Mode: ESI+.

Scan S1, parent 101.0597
++++ over 60% | 55.0545 [C4H7+]
+++ 25 to 60% | 101.0596 [C5H9O2+ precursor]; 83.0490 [C5H7O+]; 59.0493 [C3H7O+]
++ 5 to 25% | 85.0283 [C4H5O2+]; 84.0807; 73.0283 [C3H5O2+]; 72.0444; 59.0606; 57.0701 [C4H9+]; 56.0497; 55.0181 [C3H3O+]
+ up to 5% | 74.0600; 69.0335; 60.0445; 57.0337
What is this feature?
[M+H]+ of C5H8O2; probably 5-valerolactone, O=C1CCCCO1 or a near isomer. RT = 11 s.
Chance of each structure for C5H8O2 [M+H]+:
- 5-valerolactone, O=C1CCCCO1 0.25
- Gamma-Valerolactone, CC1CCC(=O)O1 0.04
- other 0.71

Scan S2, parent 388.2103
++++ over 60% | 319.1090
+++ 25 to 60% | 342.2063 [C21H28NO3+]; 333.0881; 199.1480 [C15H19+]; 173.1323 [C13H17+]
++ 5 to 25% | 347.1042; 324.1955 [C21H26NO2+]; 298.1808; 180.0650 [C9H10NO3+]; 161.1324 [C12H17+]; 159.1168 [C12H15+]; 152.0703 [C8H10NO2+]; 145.1011 [C11H13+]; 144.0654 [C6H10NO3+]; 138.0547 [C7H8NO2+]; 126.0549 [C6H8NO2+]; 95.0853 [C7H11+]; 81.0700 [C6H9+]
What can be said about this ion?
C22H30NO5+; most likely C22H29NO5 as [M+H]+. No structure assigned. RT = 10 s

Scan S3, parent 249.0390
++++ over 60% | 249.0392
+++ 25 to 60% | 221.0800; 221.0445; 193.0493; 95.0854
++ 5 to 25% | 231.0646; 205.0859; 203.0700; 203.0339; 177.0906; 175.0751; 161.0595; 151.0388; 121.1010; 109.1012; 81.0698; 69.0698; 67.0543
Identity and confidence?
Ion formula C12H9O6+; adduct and structure open. RT = 11 s

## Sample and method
Organism: Alternaria
Acquired on: Q Exactive
Study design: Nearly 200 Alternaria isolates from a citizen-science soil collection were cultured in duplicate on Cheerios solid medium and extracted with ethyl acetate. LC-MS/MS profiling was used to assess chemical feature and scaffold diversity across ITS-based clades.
Extract: ethyl acetate
Method: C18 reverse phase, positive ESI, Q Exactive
Time: 3 weeks
Material: fungal culture extract
Project: Chemical and Genetic Fungal Diversity
Keywords: LCMS, ALTERNARIA
